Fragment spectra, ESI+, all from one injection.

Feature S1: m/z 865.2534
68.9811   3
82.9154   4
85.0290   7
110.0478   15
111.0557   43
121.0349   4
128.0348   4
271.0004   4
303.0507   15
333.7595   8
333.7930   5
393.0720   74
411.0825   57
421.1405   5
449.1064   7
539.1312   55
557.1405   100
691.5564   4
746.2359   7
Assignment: Fragments with one fitting formula: 111.0557 C5H7N2O+, 85.0290 C4H5O2+. Eluted at 1.9 min.

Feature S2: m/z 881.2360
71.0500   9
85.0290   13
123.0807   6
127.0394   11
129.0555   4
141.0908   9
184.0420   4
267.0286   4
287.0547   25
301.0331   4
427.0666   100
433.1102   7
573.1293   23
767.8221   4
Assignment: Fragments with one fitting formula: 127.0394 C6H7O3+, 123.0807 C8H11O+, 85.0290 C4H5O2+, 71.0500 C4H7O+. Eluted at 4.6 min.

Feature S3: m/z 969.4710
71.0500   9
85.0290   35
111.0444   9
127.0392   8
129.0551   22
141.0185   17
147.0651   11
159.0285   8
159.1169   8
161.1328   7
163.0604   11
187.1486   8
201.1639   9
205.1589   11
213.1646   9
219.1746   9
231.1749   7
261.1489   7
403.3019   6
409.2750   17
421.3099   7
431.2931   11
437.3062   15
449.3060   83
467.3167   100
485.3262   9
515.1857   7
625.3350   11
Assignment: C48H73O20+; most likely C48H72O20 as [M+H]+. No structure assigned. Eluted at 5.4 min.
Annotated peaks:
- 71.0500 C4H7O+
- 85.0290 C4H5O2+
- 111.0444 C6H7O2+
- 127.0392 C6H7O3+
- 129.0551 C6H9O3+
- 141.0185 C6H5O4+
- 147.0651 C6H11O4+
- 159.0285 C6H7O5+
- 159.1169 C12H15+
- 161.1328 C12H17+
- 163.0604 C6H11O5+
- 187.1486 C14H19+
- 201.1639 C15H21+
- 205.1589 C14H21O+
- 213.1646 C16H21+
- 219.1746 C15H23O+
- 231.1749 C16H23O+
- 261.1489 C16H21O3+
- 403.3019 C29H39O+
- 409.2750 C27H37O3+
- 421.3099 C29H41O2+
- 431.2931 C30H39O2+
- 437.3062 C29H41O3+
- 449.3060 C30H41O3+
- 467.3167 C30H43O4+
- 485.3262 C30H45O5+
- 515.1857 C34H27O5+
- 625.3350 C36H49O9+

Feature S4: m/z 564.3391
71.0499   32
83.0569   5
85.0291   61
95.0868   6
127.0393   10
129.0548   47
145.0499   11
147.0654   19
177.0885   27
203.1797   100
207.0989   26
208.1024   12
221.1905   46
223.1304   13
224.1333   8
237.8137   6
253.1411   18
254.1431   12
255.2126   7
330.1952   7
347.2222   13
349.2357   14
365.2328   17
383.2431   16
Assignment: C27H50NO11+; most likely C27H46O11 as [M+NH4]+. No structure assigned. Eluted at 5.6 min.
Annotated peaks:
- 71.0499 C4H7O+
- 85.0291 C4H5O2+
- 127.0393 C6H7O3+
- 129.0548 C6H9O3+
- 145.0499 C6H9O4+
- 147.0654 C6H11O4+
- 203.1797 C15H23+
- 221.1905 C15H25O+
- 383.2431 C21H35O6+
Possible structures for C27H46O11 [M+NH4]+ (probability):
- C=C1C(OC2OC(CO)C(O)C(O)C2O)CCC2(C)CCC(C(C)(C)OC3OC(C)C(O)C(O)C3O)CC12 (0.12)
- C=C1C(OC2OC(CO)C(O)C(O)C2O)CCC2C(C)CC(C(C)(C)OC3OC(C)C(O)C(O)C3O)CC12 (0.03)
- none of these (0.85)

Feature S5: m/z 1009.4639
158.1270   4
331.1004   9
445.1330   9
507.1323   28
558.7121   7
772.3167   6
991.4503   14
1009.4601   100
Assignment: Tentative composition C48H74NaO21+. Eluted at 5.4 min.
Annotated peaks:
- 331.1004 C12H20NaO9+
- 991.4503 C48H72NaO20+ (H2O lost)
- 1009.4601 C48H74NaO21+ (precursor)

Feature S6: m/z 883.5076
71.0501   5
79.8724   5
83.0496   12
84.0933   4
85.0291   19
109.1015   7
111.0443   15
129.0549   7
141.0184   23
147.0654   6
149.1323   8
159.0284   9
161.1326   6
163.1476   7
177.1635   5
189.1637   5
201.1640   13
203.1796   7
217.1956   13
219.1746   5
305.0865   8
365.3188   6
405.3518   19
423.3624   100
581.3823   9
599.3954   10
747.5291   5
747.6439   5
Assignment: C46H75O16+; most likely C46H74O16 as [M+H]+. No structure assigned. Likely class: Prenol lipids. Eluted at 6.5 min.
Annotated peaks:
- 71.0501 C4H7O+
- 83.0496 C5H7O+
- 85.0291 C4H5O2+
- 109.1015 C8H13+
- 111.0443 C6H7O2+
- 129.0549 C6H9O3+
- 141.0184 C6H5O4+
- 147.0654 C6H11O4+
- 149.1323 C11H17+
- 159.0284 C6H7O5+
- 161.1326 C12H17+
- 163.1476 C12H19+
- 177.1635 C13H21+
- 189.1637 C14H21+
- 201.1640 C15H21+
- 203.1796 C15H23+
- 217.1956 C16H25+
- 219.1746 C15H23O+
- 305.0865 C12H17O9+
- 365.3188 C27H41+
- 405.3518 C30H45+
- 423.3624 C30H47O+
- 581.3823 C36H53O6+
- 599.3954 C36H55O7+

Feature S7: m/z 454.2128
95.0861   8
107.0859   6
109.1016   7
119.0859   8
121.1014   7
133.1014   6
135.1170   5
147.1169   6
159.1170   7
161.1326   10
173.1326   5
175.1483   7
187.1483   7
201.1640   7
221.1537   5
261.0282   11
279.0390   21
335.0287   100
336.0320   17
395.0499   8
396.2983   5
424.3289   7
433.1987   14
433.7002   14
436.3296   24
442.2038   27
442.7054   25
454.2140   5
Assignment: Fragments with one fitting formula: 173.1326 C13H17+, 161.1326 C12H17+, 159.1170 C12H15+, 147.1169 C11H15+, 133.1014 C10H13+, 121.1014 C9H13+, 119.0859 C9H11+, 109.1016 C8H13+, 107.0859 C8H11+, 95.0861 C7H11+. Eluted at 5.3 min.

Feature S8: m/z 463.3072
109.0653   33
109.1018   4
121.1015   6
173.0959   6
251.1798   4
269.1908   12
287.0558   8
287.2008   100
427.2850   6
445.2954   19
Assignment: Mass differences fit H2O to 445.2954. Ranked ion formulas (unconfirmed): C27H43O6+ (score 0.65, explains 89%); C28H39N4O2+ (score 0.35, explains 86%). If C27H43O6+: fragment formulas: 445.2954 C27H41O5+, 427.2850 C27H39O4+, 287.2008 C19H27O2+, 269.1908 C19H25O+, 251.1798 C19H23+, 173.0959 C12H13O+, 121.1015 C9H13+, 109.0653 C7H9O+. Eluted at 5.0 min.

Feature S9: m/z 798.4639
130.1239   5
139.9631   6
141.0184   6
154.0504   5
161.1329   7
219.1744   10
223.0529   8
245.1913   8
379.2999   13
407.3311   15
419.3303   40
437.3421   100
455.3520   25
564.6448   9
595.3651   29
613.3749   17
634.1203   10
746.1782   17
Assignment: C41H68NO14+; most likely C41H64O14 as [M+NH4]+. No structure assigned. Eluted at 6.2 min.
Annotated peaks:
- 141.0184 C6H5O4+
- 154.0504 C7H8NO3+
- 161.1329 C12H17+
- 219.1744 C15H23O+
- 245.1913 C17H25O+
- 379.2999 C27H39O+
- 407.3311 C29H43O+
- 419.3303 C30H43O+
- 437.3421 C30H45O2+
- 455.3520 C30H47O3+

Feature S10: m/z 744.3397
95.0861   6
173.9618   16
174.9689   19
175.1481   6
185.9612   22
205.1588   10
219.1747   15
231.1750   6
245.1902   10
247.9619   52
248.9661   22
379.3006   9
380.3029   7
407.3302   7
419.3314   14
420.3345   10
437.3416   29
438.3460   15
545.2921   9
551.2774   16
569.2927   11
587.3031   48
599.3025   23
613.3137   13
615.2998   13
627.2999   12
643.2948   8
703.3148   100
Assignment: Mass differences fit C5H7NO3 to 615.2998. Fragments with one fitting formula: 95.0861 C7H11+. Eluted at 6.7 min.

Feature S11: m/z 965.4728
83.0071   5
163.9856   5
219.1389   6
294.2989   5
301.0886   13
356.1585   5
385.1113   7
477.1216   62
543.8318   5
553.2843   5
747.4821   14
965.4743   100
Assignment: C47H74NaO19+; most likely C47H74O19 as [M+Na]+. No structure assigned. Eluted at 5.2 min.
Annotated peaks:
- 219.1389 C14H19O2+
- 301.0886 C11H18NaO8+
- 477.1216 C17H26NaO14+
- 965.4743 C47H74NaO19+ (precursor)

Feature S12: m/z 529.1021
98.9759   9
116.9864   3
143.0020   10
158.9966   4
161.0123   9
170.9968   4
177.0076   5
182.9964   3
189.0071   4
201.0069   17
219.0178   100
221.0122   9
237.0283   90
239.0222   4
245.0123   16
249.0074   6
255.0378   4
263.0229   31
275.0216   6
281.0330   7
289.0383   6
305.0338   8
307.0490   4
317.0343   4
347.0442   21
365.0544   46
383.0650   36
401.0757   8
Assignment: Ranked ion formulas (unconfirmed): C22H27O11P2+ (score 0.11, explains 97%). Eluted at 4.2 min.

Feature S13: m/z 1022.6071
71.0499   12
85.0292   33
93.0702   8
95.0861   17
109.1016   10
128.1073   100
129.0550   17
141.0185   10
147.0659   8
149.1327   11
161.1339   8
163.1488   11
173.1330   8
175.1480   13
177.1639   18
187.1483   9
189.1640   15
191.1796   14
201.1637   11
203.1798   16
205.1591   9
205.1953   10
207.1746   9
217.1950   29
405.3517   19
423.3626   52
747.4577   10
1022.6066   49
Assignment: Fragments with one fitting formula: 173.1330 C13H17+, 163.1488 C12H19+, 149.1327 C11H17+, 129.0550 C6H9O3+, 128.1073 C7H14NO+, 109.1016 C8H13+, 95.0861 C7H11+, 93.0702 C7H9+, 85.0292 C4H5O2+, 71.0499 C4H7O+. Eluted at 5.4 min.

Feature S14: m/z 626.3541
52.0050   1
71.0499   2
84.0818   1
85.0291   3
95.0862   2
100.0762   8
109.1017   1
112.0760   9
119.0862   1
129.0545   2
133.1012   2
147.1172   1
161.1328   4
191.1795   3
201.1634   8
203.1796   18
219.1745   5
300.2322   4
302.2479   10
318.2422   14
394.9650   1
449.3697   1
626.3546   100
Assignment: Mass differences fit C12H20O10 to 302.2479. Ranked ion formulas (unconfirmed): C32H52NO11+ (score 0.63, explains 92%). If C32H52NO11+: assigned ions: 318.2422 C20H32NO2+, 302.2479 C20H32NO+, 300.2322 C20H30NO+, 219.1745 C15H23O+, 203.1796 C15H23+, 201.1634 C15H21+, 191.1795 C14H23+, 161.1328 C12H17+, 147.1172 C11H15+, 133.1012 C10H13+, 129.0545 C6H9O3+, 119.0862 C9H11+, 109.1017 C8H13+, 95.0862 C7H11+, 85.0291 C4H5O2+, 71.0499 C4H7O+. Eluted at 5.0 min.

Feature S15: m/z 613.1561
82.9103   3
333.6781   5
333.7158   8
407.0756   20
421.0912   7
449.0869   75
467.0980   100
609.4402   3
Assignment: Tentative composition C30H29O14+. Eluted at 4.4 min.
Annotated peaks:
- 407.0756 C22H15O8+
- 421.0912 C23H17O8+
- 449.0869 C24H17O9+
- 467.0980 C24H19O10+

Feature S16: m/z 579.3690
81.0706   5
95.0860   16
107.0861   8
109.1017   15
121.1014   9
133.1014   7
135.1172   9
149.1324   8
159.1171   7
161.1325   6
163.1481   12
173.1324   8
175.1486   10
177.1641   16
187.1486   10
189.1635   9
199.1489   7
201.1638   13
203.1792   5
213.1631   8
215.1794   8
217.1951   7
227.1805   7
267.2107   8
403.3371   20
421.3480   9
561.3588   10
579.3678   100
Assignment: Tentative composition C36H51O6+. Eluted at 6.4 min.
Annotated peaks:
- 81.0706 C6H9+
- 95.0860 C7H11+
- 107.0861 C8H11+
- 109.1017 C8H13+
- 121.1014 C9H13+
- 133.1014 C10H13+
- 135.1172 C10H15+
- 149.1324 C11H17+
- 159.1171 C12H15+
- 161.1325 C12H17+
- 163.1481 C12H19+
- 173.1324 C13H17+
- 175.1486 C13H19+
- 177.1641 C13H21+
- 187.1486 C14H19+
- 189.1635 C14H21+
- 199.1489 C15H19+
- 201.1638 C15H21+
- 203.1792 C15H23+
- 213.1631 C16H21+
- 215.1794 C16H23+
- 217.1951 C16H25+
- 227.1805 C17H23+
- 267.2107 C20H27+
- 403.3371 C30H43+
- 421.3480 C30H45O+
- 561.3588 C36H49O5+ (H2O lost)
- 579.3678 C36H51O6+ (precursor)

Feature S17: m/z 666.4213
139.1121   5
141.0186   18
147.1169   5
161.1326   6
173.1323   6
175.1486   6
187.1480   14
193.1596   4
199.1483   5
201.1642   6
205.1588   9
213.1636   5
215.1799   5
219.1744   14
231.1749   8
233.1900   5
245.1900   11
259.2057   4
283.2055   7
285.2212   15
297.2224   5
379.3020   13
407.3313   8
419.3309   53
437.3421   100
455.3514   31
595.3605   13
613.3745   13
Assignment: C36H60NO10+; most likely C36H56O10 as [M+NH4]+. No structure assigned. Eluted at 6.8 min.
Annotated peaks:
- 139.1121 C9H15O+
- 141.0186 C6H5O4+
- 147.1169 C11H15+
- 161.1326 C12H17+
- 173.1323 C13H17+
- 175.1486 C13H19+
- 187.1480 C14H19+
- 193.1596 C13H21O+
- 199.1483 C15H19+
- 201.1642 C15H21+
- 205.1588 C14H21O+
- 213.1636 C16H21+
- 215.1799 C16H23+
- 219.1744 C15H23O+
- 231.1749 C16H23O+
- 233.1900 C16H25O+
- 245.1900 C17H25O+
- 259.2057 C18H27O+
- 283.2055 C20H27O+
- 285.2212 C20H29O+
- 297.2224 C21H29O+
- 407.3313 C29H43O+
- 437.3421 C30H45O2+
- 455.3514 C30H47O3+
- 595.3605 C36H51O7+ (H9NO3 lost)
- 613.3745 C36H53O8+ (2 H2O + NH3 lost)

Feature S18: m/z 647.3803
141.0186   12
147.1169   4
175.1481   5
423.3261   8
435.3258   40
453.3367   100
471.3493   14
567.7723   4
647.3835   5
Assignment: [M+H]+ of C36H54O10; a weak lead is CC1(C(=O)O)CCC2(C)CCC3(C)C(=CC(=O)C4C5(C)CCC(OC6OC(C(=O)O)C(O)C(O)C6O)C(C)(C)C5CCC43C)C2C1 or something close to it. Eluted at 6.3 min.
Annotated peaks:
- 141.0186 C6H5O4+
- 175.1481 C13H19+
- 423.3261 C29H43O2+
- 435.3258 C30H43O2+
- 453.3367 C30H45O3+
- 471.3493 C30H47O4+
- 647.3835 C36H55O10+ (precursor)
Possible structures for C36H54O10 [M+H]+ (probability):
- CC1(C(=O)O)CCC2(C)CCC3(C)C(=CC(=O)C4C5(C)CCC(OC6OC(C(=O)O)C(O)C(O)C6O)C(C)(C)C5CCC43C)C2C1 (0.34)
- none of these (0.66)

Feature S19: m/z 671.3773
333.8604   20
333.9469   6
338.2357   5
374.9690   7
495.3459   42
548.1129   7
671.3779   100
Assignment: Tentative composition C36H56NaO10+. Eluted at 6.8 min.

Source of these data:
Organism or sample type: Melilotus officinalis
Acquired on: Orbitrap Fusion
Study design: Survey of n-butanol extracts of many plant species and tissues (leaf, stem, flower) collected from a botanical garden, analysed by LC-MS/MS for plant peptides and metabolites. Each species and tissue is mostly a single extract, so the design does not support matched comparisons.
Setting: botanical garden, adult live plants
Material: flower
Project: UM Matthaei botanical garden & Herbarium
